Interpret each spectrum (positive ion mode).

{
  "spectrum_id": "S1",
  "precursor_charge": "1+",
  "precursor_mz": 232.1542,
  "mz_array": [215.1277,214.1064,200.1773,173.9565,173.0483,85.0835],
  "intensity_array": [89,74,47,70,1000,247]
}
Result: Tentative composition C11H22NO4+. Much of the strong signal is not assigned to this ion. Retention 4.0 min.

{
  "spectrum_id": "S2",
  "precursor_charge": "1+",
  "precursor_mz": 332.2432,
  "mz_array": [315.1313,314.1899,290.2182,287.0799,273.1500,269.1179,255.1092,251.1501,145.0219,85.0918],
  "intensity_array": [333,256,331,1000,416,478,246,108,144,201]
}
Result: The ion is C17H34NO5+. A better scan would help confirm this. Much of the strong signal is not assigned to this ion. Retention 4.8 min.

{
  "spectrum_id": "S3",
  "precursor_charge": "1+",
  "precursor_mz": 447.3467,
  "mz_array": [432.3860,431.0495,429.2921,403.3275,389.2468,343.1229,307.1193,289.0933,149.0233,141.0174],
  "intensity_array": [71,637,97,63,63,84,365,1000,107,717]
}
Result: Tentative composition C28H47O4+. Much of the strong signal is not assigned to this ion. Retention 0.6 min.

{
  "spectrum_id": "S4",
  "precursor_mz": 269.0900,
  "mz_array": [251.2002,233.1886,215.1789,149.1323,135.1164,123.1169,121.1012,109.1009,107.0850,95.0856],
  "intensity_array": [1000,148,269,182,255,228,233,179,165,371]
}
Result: Low-mass fragments fit 121.1012 C9H13+, 107.0850 C8H11+, 95.0856 C7H11+. Retention 5.4 min.

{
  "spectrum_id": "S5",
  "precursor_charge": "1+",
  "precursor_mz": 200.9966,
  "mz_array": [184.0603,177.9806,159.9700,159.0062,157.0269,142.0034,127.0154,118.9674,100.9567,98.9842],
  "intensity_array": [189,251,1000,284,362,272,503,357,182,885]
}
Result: No annotation. Retention 2.7 min.

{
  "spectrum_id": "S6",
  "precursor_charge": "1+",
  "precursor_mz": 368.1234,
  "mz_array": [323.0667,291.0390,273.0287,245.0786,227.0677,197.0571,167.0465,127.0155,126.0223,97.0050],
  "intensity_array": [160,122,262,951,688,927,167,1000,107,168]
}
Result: Losses from the precursor: C2H7N to 323.0667. Retention 3.2 min.

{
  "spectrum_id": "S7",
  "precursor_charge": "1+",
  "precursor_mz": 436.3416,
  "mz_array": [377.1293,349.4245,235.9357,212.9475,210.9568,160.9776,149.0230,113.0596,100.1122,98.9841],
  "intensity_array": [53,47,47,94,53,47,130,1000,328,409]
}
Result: Tentative composition C26H46NO4+. This ion alone may not settle the call. Retention 6.3 min.
Fragment ions: m/z 113.0596 C6H9O2+; m/z 149.0230 C8H5O3+

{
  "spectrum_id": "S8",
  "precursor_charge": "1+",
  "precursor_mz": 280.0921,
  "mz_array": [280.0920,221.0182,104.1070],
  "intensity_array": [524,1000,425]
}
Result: [M+Na]+ of C8H20NO6P, probably Glycero-3-phosphocholine, C[N+](C)(C)CCOP(=O)([O-])OCC(O)CO. Retention 3.4 min.
Fragment ions: m/z 104.1070 C5H14NO+ choline; m/z 221.0182 C5H11NaO6P+ (piece *CCOP(=O)([O-])OCC(O)CO); m/z 280.0920 precursor
Ranked candidates for C8H20NO6P [M+Na]+: Glycero-3-phosphocholine, C[N+](C)(C)CCOP(=O)([O-])OCC(O)CO (78%); other (22%)

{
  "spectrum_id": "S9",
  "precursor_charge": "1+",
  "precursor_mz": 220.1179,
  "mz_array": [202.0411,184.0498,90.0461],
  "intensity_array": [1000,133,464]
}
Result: The ion is C9H18NO5+. A better scan would help confirm this. Much of the strong signal is not assigned to this ion. Retention 2.8 min.

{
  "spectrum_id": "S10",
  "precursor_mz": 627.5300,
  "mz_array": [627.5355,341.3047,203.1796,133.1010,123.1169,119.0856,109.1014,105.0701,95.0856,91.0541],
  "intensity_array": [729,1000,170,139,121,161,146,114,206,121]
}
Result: Tentative composition C39H72NaO4+. This ion alone may not settle the call. Retention 7.3 min.
Fragment ions: m/z 91.0541 C7H7+; m/z 95.0856 C7H11+; m/z 105.0701 C8H9+; m/z 109.1014 C8H13+; m/z 119.0856 C9H11+; m/z 123.1169 C9H15+; m/z 133.1010 C10H13+; m/z 203.1796 C15H23+; m/z 341.3047 C21H41O3+; m/z 627.5355 precursor

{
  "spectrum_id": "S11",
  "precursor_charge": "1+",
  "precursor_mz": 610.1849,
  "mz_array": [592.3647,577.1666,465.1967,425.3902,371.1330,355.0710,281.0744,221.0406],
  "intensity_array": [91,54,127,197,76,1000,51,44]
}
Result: Likely siloxane background ion. A better scan would help confirm this. Retention 8.9 min.

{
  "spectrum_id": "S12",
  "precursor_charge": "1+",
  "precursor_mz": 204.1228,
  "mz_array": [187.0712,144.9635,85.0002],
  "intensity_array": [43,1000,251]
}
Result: Tentative composition C9H18NO4+. Much of the strong signal is not assigned to this ion. Retention 3.9 min.

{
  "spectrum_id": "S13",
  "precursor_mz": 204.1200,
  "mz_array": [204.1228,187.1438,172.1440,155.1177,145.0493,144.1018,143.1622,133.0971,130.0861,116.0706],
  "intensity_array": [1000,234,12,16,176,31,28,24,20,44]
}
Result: The ion is C9H18NO4+. Retention 7.6 min.

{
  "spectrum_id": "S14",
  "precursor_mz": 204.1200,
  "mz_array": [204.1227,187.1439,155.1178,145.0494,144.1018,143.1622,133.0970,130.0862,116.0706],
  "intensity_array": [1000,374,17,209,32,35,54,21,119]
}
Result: The ion is C9H18NO4+. Retention 6.0 min.

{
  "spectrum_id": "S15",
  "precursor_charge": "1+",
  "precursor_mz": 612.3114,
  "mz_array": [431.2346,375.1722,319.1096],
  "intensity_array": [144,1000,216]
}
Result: Tentative formulas, best first: C29H46N3O11+ (95% of fragment height). Retention 3.0 min.

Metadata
Organism or sample type: Mus musculus
Acquired on: LTQ Orbitrap Velos
Preparation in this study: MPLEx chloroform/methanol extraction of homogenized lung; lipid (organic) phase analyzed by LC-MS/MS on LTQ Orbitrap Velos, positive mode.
Material: lung
Time: 2 days
Method: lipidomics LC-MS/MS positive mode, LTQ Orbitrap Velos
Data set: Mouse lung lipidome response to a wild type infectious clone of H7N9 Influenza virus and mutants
